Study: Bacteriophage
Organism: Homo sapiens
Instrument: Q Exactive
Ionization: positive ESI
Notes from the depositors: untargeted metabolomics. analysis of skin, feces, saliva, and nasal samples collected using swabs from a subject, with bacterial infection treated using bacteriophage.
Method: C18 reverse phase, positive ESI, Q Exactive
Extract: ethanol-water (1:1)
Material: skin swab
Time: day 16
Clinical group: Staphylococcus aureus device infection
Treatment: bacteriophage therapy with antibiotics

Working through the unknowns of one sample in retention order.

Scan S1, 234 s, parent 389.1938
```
> 389.1914	100.0 [C20H30NaO6+ precursor]
> 233.1151	12.3 [C12H18NaO3+]
> 149.0596	11.6 [C9H9O2+]
> 109.0647	10.3 [C7H9O+]
> 93.0699	8.3 [C7H9+]
> 149.0958	7.4 [C10H13O+]
> 175.0731	7.3 [C9H12NaO2+]
> 105.0333	6.2 [C7H5O+]
> 161.0963	5.9 [C11H13O+]
> 107.0858	5.9 [C8H11+]
> 83.0492	5.6 [C5H7O+]
> 133.0634	5.5
> 371.2618	5.1
> 163.1120	4.8 [C11H15O+]
```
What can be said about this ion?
Tentative composition C20H30NaO6+. (p = 0.59)

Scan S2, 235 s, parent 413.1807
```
> 149.0598	100.0 [C9H9O2+]
> 89.0598	24.8 [C4H9O2+]
> 105.0336	13.5 [C7H5O+]
> 115.0389	10.8 [C5H7O3+]
> 193.0856	10.4 [C11H13O3+]
> 113.0598	6.3 [C6H9O2+]
> 159.0655	3.4
> 81.0700	3.2
> 247.1178	3.1
> 95.0857	3.0
> 203.0902	2.6
> 123.0803	2.6
> 59.0497	2.6
> 203.0706	2.5
```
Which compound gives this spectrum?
Likely formula C20H28O9 ([M+H]+, ion C20H29O9+). Class: Benzene and substituted derivatives. (p = 0.82)

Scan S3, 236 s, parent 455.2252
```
> 455.2250	100.0 [C21H36NaO9+ precursor]
> 211.0941	24.3 [C9H16NaO4+]
> 267.1202	18.1 [C12H20NaO5+]
> 125.0960	8.6 [C8H13O+]
> 189.1121	8.3 [C9H17O4+]
> 245.1385	6.1 [C12H21O5+]
> 97.1013	4.0 [C7H13+]
> 83.0857	2.5 [C6H11+]
> 107.0854	2.1 [C8H11+]
> 171.1014	1.2 [C9H15O3+]
> 95.0858	1.1 [C7H11+]
> 153.0911	1.1 [C9H13O2+]
> 55.0547	1.1 [C4H7+]
> 93.0696	1.0 [C7H9+]
```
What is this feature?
Tentative composition C21H36NaO9+.

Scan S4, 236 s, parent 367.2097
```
> 367.2101	100.0 [C18H32NaO6+ precursor]
> 349.2014	13.7
> 99.0441	10.3 [C5H7O2+]
> 95.0855	7.9 [C7H11+]
> 205.1226	6.4
> 93.0699	5.8 [C7H9+]
> 223.1328	5.7 [C13H19O3+]
> 133.1010	5.4 [C10H13+]
> 331.1911	5.3
> 137.0963	5.2 [C9H13O+]
> 81.0700	5.0 [C6H9+]
> 123.0800	5.0 [C8H11O+]
> 109.0654	4.9 [C7H9O+]
> 105.0699	4.8 [C8H9+]
```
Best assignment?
Tentative composition C18H32NaO6+. This scan alone may not settle the call. (p = 0.77)

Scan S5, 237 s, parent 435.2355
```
> 293.1358	100.0 [C14H22NaO5+]
> 235.0945	58.7 [C11H16NaO4+]
> 125.0962	31.5 [C8H13O+]
> 209.0807	18.6 [C11H13O4+]
> 133.1008	18.5 [C10H13+]
> 123.0803	18.5 [C8H11O+]
> 167.1065	17.1 [C10H15O2+]
> 107.0857	16.1 [C8H11+]
> 249.1462	15.8 [C13H22NaO3+]
> 163.1118	15.7 [C11H15O+]
> 377.2344	15.7
> 109.1014	15.0 [C8H13+]
> 335.1828	14.0 [C17H28NaO5+]
> 143.1063	13.9 [C8H15O2+]
```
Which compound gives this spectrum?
Tentative composition C22H36NaO7+. (p = 0.69)

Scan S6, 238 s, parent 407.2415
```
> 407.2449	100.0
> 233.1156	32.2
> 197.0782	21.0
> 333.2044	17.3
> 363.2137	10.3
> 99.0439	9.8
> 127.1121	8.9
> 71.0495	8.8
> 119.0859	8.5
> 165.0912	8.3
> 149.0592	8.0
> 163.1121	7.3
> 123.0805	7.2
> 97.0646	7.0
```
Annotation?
By mass alone: 165.0912 C10H13O2+, 163.1121 C11H15O+, 127.1121 C8H15O+, 123.0805 C8H11O+, 119.0859 C9H11+, 99.0439 C5H7O2+, 97.0646 C6H9O+, 71.0495 C4H7O+.

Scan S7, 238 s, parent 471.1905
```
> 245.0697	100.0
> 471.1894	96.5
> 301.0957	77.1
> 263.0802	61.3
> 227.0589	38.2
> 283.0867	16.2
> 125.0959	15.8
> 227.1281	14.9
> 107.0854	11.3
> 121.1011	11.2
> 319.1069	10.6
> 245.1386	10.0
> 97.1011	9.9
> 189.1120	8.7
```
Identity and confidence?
By mass alone: 125.0959 C8H13O+, 121.1011 C9H13+, 107.0854 C8H11+, 97.1011 C7H13+. Tentative formulas, best first: C20H31N4O7S+ (score 0.19, explains 100%).

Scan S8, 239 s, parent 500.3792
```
> 59.0496	100.0 [C3H7O+]
> 117.0910	41.1 [C6H13O2+]
> 175.1330	13.8 [C9H19O3+]
> 57.0340	6.3 [C3H5O+]
> 233.1751	4.2 [C12H25O4+]
> 115.0753	2.8
```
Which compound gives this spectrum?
[M+NH4]+ of C24H50O9, probably PPG (8), CC(O)COC(C)COC(C)COC(C)COC(C)COC(C)COC(C)COC(C)CO. Class: Organooxygen compounds. (p = 0.72).
Ranked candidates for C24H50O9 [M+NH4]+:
PPG (8), CC(O)COC(C)COC(C)COC(C)COC(C)COC(C)COC(C)COC(C)CO (72%)
CC(O)COC(C)COC(C)COC(C)COCC(C)OCC(C)OCC(C)OCC(C)O (6%)
not listed (22%)

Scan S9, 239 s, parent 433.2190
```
> 433.2190	100.0 [C22H34NaO7+ precursor]
> 227.1277	33.4 [C12H19O4+]
> 125.0961	25.7 [C8H13O+]
> 189.1121	22.4 [C9H17O4+]
> 245.1385	14.0 [C12H21O5+]
> 97.1013	12.5 [C7H13+]
> 415.2349	10.4
> 107.0856	7.0 [C8H11+]
> 83.0858	6.0 [C6H11+]
> 135.0804	5.8 [C9H11O+]
> 397.2220	5.1 [C21H33O7+]
> 55.0548	4.7 [C4H7+]
> 375.2137	4.6 [C20H32NaO5+]
> 81.0701	4.2 [C6H9+]
```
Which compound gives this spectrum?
Likely formula C22H34O7 ([M+Na]+, ion C22H34NaO7+). This scan alone may not settle the call. (p = 0.86).
Ranked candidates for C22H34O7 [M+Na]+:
COC1C(OC(=O)C=CC(O)C(C)O)CCC2(CO2)C1C1(C)OC1CC=C(C)C (6%)
nigakihemiacetal A, COC1=CC(C)C2CC3OC(O)CC4C(C)(O)C(OC)C(O)C(C2(C)C1=O)C34C (5%)
COC1CC(C)C2C(O)C3OC(=O)CC4C(C)C(OC)C(O)C(C2(C)C1=O)C43C (3%)
not listed (86%)

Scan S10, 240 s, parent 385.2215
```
> 95.0855	100.0 [C7H11+]
> 125.0960	41.3 [C8H13O+]
> 97.1013	40.6 [C7H13+]
> 385.2210	37.0 [C20H33O7+ precursor]
> 83.0855	33.4 [C6H11+]
> 109.1012	26.8 [C8H13+]
> 67.0547	25.8 [C5H7+]
> 189.1123	25.3 [C9H17O4+]
> 159.1017	14.2 [C8H15O3+]
> 107.0854	13.2 [C8H11+]
> 227.1280	11.9 [C12H19O4+]
> 175.0967	11.8 [C8H15O4+]
> 55.0548	11.5 [C4H7+]
> 81.0701	11.2 [C6H9+]
```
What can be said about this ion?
Likely formula C20H32O7 ([M+H]+, ion C20H33O7+). This ion alone may not settle the call. (p = 0.72)

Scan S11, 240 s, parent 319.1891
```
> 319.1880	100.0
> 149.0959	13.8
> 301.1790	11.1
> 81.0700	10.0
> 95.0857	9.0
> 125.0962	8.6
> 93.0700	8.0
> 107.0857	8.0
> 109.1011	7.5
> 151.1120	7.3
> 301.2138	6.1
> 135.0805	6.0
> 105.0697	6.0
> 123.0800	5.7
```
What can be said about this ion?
Losses from the precursor: H2O to 301.1790. By mass alone: 151.1120 C10H15O+, 149.0959 C10H13O+, 135.0805 C9H11O+, 125.0962 C8H13O+, 123.0800 C8H11O+, 109.1011 C8H13+, 107.0857 C8H11+, 105.0697 C8H9+, 95.0857 C7H11+, 93.0700 C7H9+, 81.0700 C6H9+. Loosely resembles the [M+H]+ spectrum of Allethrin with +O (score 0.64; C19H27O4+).

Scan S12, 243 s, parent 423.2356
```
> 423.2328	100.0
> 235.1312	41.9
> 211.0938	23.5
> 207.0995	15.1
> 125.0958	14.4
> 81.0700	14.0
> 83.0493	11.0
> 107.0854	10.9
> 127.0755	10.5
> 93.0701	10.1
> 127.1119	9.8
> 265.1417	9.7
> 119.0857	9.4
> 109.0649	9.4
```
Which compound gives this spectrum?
By mass alone: 127.1119 C8H15O+, 127.0755 C7H11O2+, 125.0958 C8H13O+, 119.0857 C9H11+, 109.0649 C7H9O+, 107.0854 C8H11+, 93.0701 C7H9+, 83.0493 C5H7O+, 81.0700 C6H9+. Tentative formulas, best first: C21H36NaO7+ (score 0.18, explains 96%).

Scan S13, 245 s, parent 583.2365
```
> 143.0855	100.0 [C11H11+]
> 583.2360	60.8 [C26H40NaO13+ precursor]
> 201.1274	47.0 [C14H17O+]
> 523.2158	44.0 [C24H36NaO11+]
> 95.0491	41.1 [C6H7O+]
> 463.1933	40.3 [C22H32NaO9+]
> 117.0698	28.5 [C9H9+]
> 403.1727	25.3 [C20H28NaO7+]
> 343.1520	20.7 [C18H24NaO5+]
> 159.1169	20.3 [C12H15+]
> 183.1169	16.4 [C14H15+]
> 131.0853	13.7 [C10H11+]
> 283.1303	12.6 [C16H20NaO3+]
> 157.1014	12.5 [C12H13+]
```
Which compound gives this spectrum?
Tentative composition C26H40NaO13+. (p = 0.74)

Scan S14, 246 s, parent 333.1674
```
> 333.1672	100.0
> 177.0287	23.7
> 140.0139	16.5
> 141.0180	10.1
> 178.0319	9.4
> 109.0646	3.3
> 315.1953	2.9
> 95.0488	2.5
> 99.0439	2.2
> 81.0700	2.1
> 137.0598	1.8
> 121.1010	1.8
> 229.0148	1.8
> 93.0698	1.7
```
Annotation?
Tentative composition C17H26NaO5+. This scan alone may not settle the call.

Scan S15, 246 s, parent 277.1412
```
> 277.1414	100.0 [C14H22NaO4+ precursor]
> 93.0699	12.3 [C7H9+]
> 135.1166	10.1 [C10H15+]
> 81.0701	9.1 [C6H9+]
> 107.0855	8.8 [C8H11+]
> 121.1012	7.8 [C9H13+]
> 149.1326	7.1 [C11H17+]
> 95.0855	7.0 [C7H11+]
> 79.0545	6.0 [C6H7+]
> 133.1010	5.7 [C10H13+]
> 147.1168	5.6 [C11H15+]
> 67.0546	5.5 [C5H7+]
> 119.0855	5.2 [C9H11+]
> 109.1012	5.2 [C8H13+]
```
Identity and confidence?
Likely formula C14H22O4 ([M+Na]+, ion C14H22NaO4+). (p = 0.79)

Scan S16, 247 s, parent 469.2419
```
> 469.2423	100.0 [C24H37O9+ precursor]
> 125.0961	99.6 [C8H13O+]
> 97.1013	73.3 [C7H13+]
> 189.1122	67.5 [C9H17O4+]
> 133.1013	59.0 [C10H13+]
> 107.0858	39.7 [C8H11+]
> 83.0857	35.2 [C6H11+]
> 161.0963	34.5 [C11H13O+]
> 55.0548	32.5 [C4H7+]
> 93.0699	26.6 [C7H9+]
> 227.1277	23.2 [C12H19O4+]
> 81.0700	23.0 [C6H9+]
> 67.0546	19.3 [C5H7+]
> 105.0698	18.7 [C8H9+]
```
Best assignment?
Tentative composition C24H37O9+. (p = 0.57)

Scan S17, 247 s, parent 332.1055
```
> 177.0287	100.0 [C4H11NaO4P+]
> 140.0140	100.0
> 332.1055	66.3 [C12H24NNaO4PS+ precursor]
> 60.0448	9.5 [C2H6NO+]
> 195.0388	3.9
> 122.0034	2.6
> 276.0411	2.4
> 120.9660	2.3
```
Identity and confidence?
Tentative composition C12H24NNaO4PS+. (p = 0.52)

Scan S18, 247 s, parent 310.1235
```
> 166.9563	100.0 [C3H4O4PS+]
> 100.0216	51.8 [C4H6NS+]
> 118.0321	45.0 [C4H8NOS+]
> 116.0165	40.2 [C4H6NOS+]
> 71.0131	12.9
> 223.0193	5.0 [C7H12O4PS+]
> 184.9669	4.2
> 82.9894	4.0
> 197.9987	3.3
> 254.0599	3.2
```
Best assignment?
Tentative composition C12H25NO4PS+. (p = 0.67).
Ranked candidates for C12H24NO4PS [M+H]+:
CCCCOP(=O)(OCCCC)SC=CC(=O)NC (in silico) (13%)
not listed (87%)

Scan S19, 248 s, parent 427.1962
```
> 149.0598	100.0 [C9H9O2+]
> 105.0335	18.0 [C7H5O+]
> 159.0653	16.2 [C7H11O4+]
> 59.0496	15.8 [C3H7O+]
> 163.0755	11.9 [C10H11O2+]
> 193.0860	8.8 [C11H13O3+]
> 145.0497	8.3 [C6H9O4+]
> 101.0234	7.7 [C4H5O3+]
> 117.0908	4.3 [C6H13O2+]
> 125.0961	4.1 [C8H13O+]
> 113.0595	3.9
> 109.1010	3.6
> 89.0598	2.9
> 95.0855	2.8
```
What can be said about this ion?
Tentative composition C21H31O9+. The call may need more than this one scan. (p = 0.54)

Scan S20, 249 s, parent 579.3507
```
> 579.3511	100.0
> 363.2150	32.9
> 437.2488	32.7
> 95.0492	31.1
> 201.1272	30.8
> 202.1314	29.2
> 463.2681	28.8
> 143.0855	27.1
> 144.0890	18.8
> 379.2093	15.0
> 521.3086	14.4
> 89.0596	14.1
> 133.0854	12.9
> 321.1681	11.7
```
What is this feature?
By mass alone: 143.0855 C11H11+, 95.0492 C6H7O+, 89.0596 C4H9O2+. Often a marker: 89.0596 (polyethylene glycol unit); isomers are possible.

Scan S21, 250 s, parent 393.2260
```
> 393.2238	100.0 [C20H34NaO6+ precursor]
> 109.0648	21.1 [C7H9O+]
> 127.1117	19.9 [C8H15O+]
> 125.0959	15.5 [C8H13O+]
> 107.0856	15.2 [C8H11+]
> 123.0803	14.4 [C8H11O+]
> 99.0443	13.4 [C5H7O2+]
> 95.0857	12.6 [C7H11+]
> 133.1005	12.4 [C10H13+]
> 93.0701	11.5 [C7H9+]
> 71.0496	10.9 [C4H7O+]
> 375.2551	10.3
> 119.0853	10.2 [C9H11+]
> 145.1011	10.0 [C11H13+]
```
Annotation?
Likely formula C20H34O6 ([M+Na]+, ion C20H34NaO6+). (p = 0.75)

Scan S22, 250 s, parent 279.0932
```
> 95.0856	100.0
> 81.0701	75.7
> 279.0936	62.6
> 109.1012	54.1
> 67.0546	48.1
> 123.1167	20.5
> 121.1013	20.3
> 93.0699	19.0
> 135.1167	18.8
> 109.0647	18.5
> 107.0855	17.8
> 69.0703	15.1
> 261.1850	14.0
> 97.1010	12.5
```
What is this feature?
Composition C18H16OP+; not identified further.

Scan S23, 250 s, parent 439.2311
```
> 439.2281	100.0 [C21H36NaO8+ precursor]
> 95.0856	14.0 [C7H11+]
> 109.1011	12.8 [C8H13+]
> 211.0941	10.0 [C9H16NaO4+]
> 81.0702	8.5 [C6H9+]
> 121.1013	8.2 [C9H13+]
> 195.0996	8.2 [C9H16NaO3+]
> 125.0961	7.0 [C8H13O+]
> 107.0854	6.8 [C8H11+]
> 93.0699	6.4 [C7H9+]
> 123.0806	6.3 [C8H11O+]
> 67.0545	6.3 [C5H7+]
> 133.1012	6.1 [C10H13+]
> 69.0703	6.0 [C5H9+]
```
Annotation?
Tentative composition C21H36NaO8+. This scan alone may not settle the call. (p = 0.70)

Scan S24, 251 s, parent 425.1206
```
> 425.1216	100.0 [C21H22NaO8+ precursor]
> 149.0598	41.1 [C9H9O2+]
> 227.1276	18.6
> 163.1119	16.0 [C11H15O+]
> 95.0856	9.2 [C7H11+]
> 135.1166	9.2 [C10H15+]
> 93.0698	8.8 [C7H9+]
> 107.0855	8.1 [C8H11+]
> 145.1015	7.7 [C11H13+]
> 109.1012	7.5 [C8H13+]
> 71.0494	7.3 [C4H7O+]
> 99.0439	7.2 [C5H7O2+]
> 105.0334	7.0 [C7H5O+]
> 81.0701	6.6 [C6H9+]
```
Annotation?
Tentative composition C21H22NaO8+. This scan alone may not settle the call. (p = 0.77)

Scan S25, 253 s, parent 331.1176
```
> 165.0547	100.0 [C9H9O3+]
> 149.0598	69.3 [C9H9O2+]
> 197.0123	31.3
> 121.0285	27.0 [C7H5O2+]
> 331.1218	25.3
> 267.0535	20.2
> 113.0597	14.4 [C6H9O2+]
> 215.0217	12.9
> 105.0337	12.9 [C7H5O+]
> 121.1009	10.3 [C9H13+]
> 313.1803	10.2
> 107.0858	9.6 [C8H11+]
> 109.1015	8.4 [C8H13+]
> 285.0657	8.3
```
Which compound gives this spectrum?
Tentative composition C18H19O6+. (p = 0.82).
Ranked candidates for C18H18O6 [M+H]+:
O=C(OCCOCCOC(=O)c1ccc(O)cc1)c1ccccc1 (in silico) (9%)
O=C(OCCOCCOC(=O)c1ccccc1O)c1ccccc1 (in silico) (8%)
not listed (83%)

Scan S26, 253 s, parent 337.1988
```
> 337.1987	100.0 [C17H30NaO5+ precursor]
> 319.2250	9.1
> 291.1965	6.8
> 95.0856	5.6 [C7H11+]
> 319.1898	5.3
> 149.0961	3.9 [C10H13O+]
> 93.0698	3.7 [C7H9+]
> 109.0649	3.5 [C7H9O+]
> 301.1813	3.3
> 81.0699	3.2 [C6H9+]
> 125.0962	2.9 [C8H13O+]
> 169.0493	2.7 [C8H9O4+]
> 97.0649	2.7 [C6H9O+]
> 273.1856	2.7
```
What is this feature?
Tentative composition C17H30NaO5+. This scan alone may not settle the call. (p = 0.74)

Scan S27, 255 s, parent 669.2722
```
> 169.1011	100.0 [C13H13+]
> 227.1434	68.7 [C16H19O+]
> 95.0492	56.7 [C6H7O+]
> 83.0494	44.0 [C5H7O+]
> 141.0699	37.9 [C11H9+]
> 669.2750	37.2 [C30H46NaO15+ precursor]
> 117.0697	34.5 [C9H9+]
> 79.0544	31.8 [C6H7+]
> 609.2504	31.1 [C28H42NaO13+]
> 143.0854	30.4 [C11H11+]
> 131.0860	27.5 [C10H11+]
> 91.0542	27.1 [C7H7+]
> 105.0699	24.6 [C8H9+]
> 129.0698	23.3 [C10H9+]
```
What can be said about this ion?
Likely formula C30H46O15 ([M+Na]+, ion C30H46NaO15+). This ion alone may not settle the call. (p = 0.84)

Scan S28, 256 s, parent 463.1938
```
> 463.1917	100.0 [C22H32NaO9+ precursor]
> 125.0961	13.8 [C8H13O+]
> 95.0854	11.2 [C7H11+]
> 133.1008	9.2 [C10H13+]
> 99.0442	8.6 [C5H7O2+]
> 291.2140	7.6
> 109.1011	7.5 [C8H13+]
> 321.1670	6.9 [C16H26NaO5+]
> 93.0698	6.3 [C7H9+]
> 107.0851	6.1 [C8H11+]
> 317.1744	6.0 [C19H25O4+]
> 127.1114	5.9 [C8H15O+]
> 347.1051	5.8
> 121.1008	5.5 [C9H13+]
```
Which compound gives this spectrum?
Tentative composition C22H32NaO9+. This scan alone may not settle the call. (p = 0.69)

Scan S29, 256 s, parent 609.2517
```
> 143.0856	100.0 [C11H11+]
> 609.2524	87.8 [C28H42NaO13+ precursor]
> 227.1431	63.6 [C16H19O+]
> 549.2323	48.4
> 489.2098	46.7 [C24H34NaO9+]
> 169.1014	39.9 [C13H13+]
> 105.0699	33.5 [C8H9+]
> 95.0492	25.1 [C6H7O+]
> 129.0701	24.3 [C10H9+]
> 117.0699	24.0 [C9H9+]
> 131.0855	23.7 [C10H11+]
> 429.1882	20.4 [C22H30NaO7+]
> 91.0542	19.7 [C7H7+]
> 141.0700	19.2 [C11H9+]
```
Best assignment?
Likely formula C28H42O13 ([M+Na]+, ion C28H42NaO13+). (p = 0.85)
